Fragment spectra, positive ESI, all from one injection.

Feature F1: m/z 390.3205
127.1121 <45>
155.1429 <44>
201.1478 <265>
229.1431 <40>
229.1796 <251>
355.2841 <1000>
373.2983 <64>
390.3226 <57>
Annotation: Ion formula probably C21H44NO5+. RT = 11.6 min.
Peak formulas, by exact mass: 127.1121 C8H15O+ | 155.1429 C10H19O+ | 201.1478 C11H21O3+ | 229.1796 C13H25O3+ | 355.2841 C21H39O4+ | 390.3226 C21H44NO5+ (precursor)

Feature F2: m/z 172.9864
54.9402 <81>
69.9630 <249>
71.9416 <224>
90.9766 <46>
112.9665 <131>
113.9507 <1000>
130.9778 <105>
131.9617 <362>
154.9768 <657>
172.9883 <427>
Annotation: Reads as inorganic or metal-containing ion. RT = 11.7 min

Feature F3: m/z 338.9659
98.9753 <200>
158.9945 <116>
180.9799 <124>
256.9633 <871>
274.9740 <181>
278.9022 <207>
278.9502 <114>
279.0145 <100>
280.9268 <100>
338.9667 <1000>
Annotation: Reads as inorganic or metal-containing ion. RT = 11.7 min

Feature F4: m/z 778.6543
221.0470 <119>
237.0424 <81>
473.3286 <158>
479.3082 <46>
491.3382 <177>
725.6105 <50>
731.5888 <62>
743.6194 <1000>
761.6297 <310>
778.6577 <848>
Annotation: Losses from the precursor: NH3 to 761.6297, H2O + NH3 to 743.6194. RT = 13.4 min

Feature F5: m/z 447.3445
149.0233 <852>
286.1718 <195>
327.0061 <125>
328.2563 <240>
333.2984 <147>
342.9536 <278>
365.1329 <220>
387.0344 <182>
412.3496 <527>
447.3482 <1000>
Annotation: Ion formula probably C28H47O4+. RT = 13.5 min

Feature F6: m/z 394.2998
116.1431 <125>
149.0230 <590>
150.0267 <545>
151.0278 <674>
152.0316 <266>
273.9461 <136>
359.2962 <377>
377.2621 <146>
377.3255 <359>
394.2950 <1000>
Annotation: Low-mass fragments fit 116.1431 C7H18N+. RT = 14.4 min

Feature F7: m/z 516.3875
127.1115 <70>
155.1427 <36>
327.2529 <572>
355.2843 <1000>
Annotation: Tentative formulas, best first: C28H54NO7+ (score 0.59, explains 94%). If C28H54NO7+: fragment formulas: 355.2843 C21H39O4+, 327.2529 C19H35O4+, 127.1115 C8H15O+. RT = 14.5 min

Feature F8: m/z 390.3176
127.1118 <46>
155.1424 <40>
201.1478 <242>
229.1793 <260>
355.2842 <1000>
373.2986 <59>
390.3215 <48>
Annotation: Ion formula probably C21H44NO5+. RT = 14.8 min.
Peak formulas, by exact mass: 127.1118 C8H15O+ | 201.1478 C11H21O3+ | 229.1793 C13H25O3+ | 355.2842 C21H39O4+ | 390.3215 C21H44NO5+ (precursor)

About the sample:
Species: Homo sapiens
Study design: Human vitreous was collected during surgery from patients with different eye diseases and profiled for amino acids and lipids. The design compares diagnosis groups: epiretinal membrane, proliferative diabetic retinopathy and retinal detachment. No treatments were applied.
Clinical group: retinal detachment
Method: positive mode
Material: vitreous body
Data set: Metabolomics Workbench ST000699 - GNPS - Human vitreous amino acid & lipid analysis
Accession: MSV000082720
